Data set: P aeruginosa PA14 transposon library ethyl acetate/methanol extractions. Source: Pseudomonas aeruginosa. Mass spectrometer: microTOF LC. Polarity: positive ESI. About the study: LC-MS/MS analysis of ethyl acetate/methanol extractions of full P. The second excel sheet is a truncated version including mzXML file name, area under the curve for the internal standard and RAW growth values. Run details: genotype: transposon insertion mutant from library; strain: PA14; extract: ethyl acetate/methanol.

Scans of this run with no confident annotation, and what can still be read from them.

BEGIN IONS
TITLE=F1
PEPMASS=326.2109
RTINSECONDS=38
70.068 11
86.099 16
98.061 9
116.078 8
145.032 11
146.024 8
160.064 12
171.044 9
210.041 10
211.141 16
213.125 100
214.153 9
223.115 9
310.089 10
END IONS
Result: Likely formula C16H27N3O4 ([M+H]+, ion C16H28N3O4+). A better scan would help confirm this. Estimated probability 0.72.
Chance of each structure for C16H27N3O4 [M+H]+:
  27% Ile-Pro-Pro, CCC(C)C(N)C(=O)N1CCCC1C(=O)N1CCCC1C(=O)O
  20% Leu-Pro-Pro, CC(C)CC(N)C(=O)N1CCCC1C(=O)N1CCCC1C(=O)O
  53% not listed
Peak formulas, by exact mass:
  m/z 214.153 C10H20N3O2+
  m/z 171.044 C11H7O2+
  m/z 98.061 C5H8NO+

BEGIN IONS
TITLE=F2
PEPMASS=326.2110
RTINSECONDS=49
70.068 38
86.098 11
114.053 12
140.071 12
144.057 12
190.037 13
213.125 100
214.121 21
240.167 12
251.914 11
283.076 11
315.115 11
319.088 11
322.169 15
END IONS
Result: [M+H]+ of C16H27N3O4; a weak lead is Ile-Pro-Pro, CCC(C)C(N)C(=O)N1CCCC1C(=O)N1CCCC1C(=O)O or something close to it. A better scan would help confirm this. Estimated probability 0.51.
Chance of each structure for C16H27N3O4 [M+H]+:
  28% Ile-Pro-Pro, CCC(C)C(N)C(=O)N1CCCC1C(=O)N1CCCC1C(=O)O
  24% Leu-Pro-Pro, CC(C)CC(N)C(=O)N1CCCC1C(=O)N1CCCC1C(=O)O
  48% not listed
Peak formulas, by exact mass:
  m/z 213.125 C10H17N2O3+
  m/z 144.057 C8H6N3+
  m/z 140.071 C7H10NO2+
  m/z 114.053 C5H8NO2+

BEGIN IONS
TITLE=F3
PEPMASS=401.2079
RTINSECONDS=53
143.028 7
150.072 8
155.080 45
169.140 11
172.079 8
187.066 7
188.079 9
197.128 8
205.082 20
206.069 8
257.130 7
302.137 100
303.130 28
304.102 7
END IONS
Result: Tentative composition C17H29N4O7+. A better scan would help confirm this. Estimated probability 0.61.
Chance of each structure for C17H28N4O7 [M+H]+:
  11% CC(C)C(N)C(=O)N1CCCC1C(=O)NCC(=O)NC(CCC(=O)O)C(=O)O (in silico)
  89% not listed
Peak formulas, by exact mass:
  m/z 302.137 C12H20N3O6+ (loss of C5H9NO)
  m/z 257.130 C15H17N2O2+
  m/z 205.082 C7H13N2O5+
  m/z 197.128 C10H17N2O2+
  m/z 155.080 C7H11N2O2+
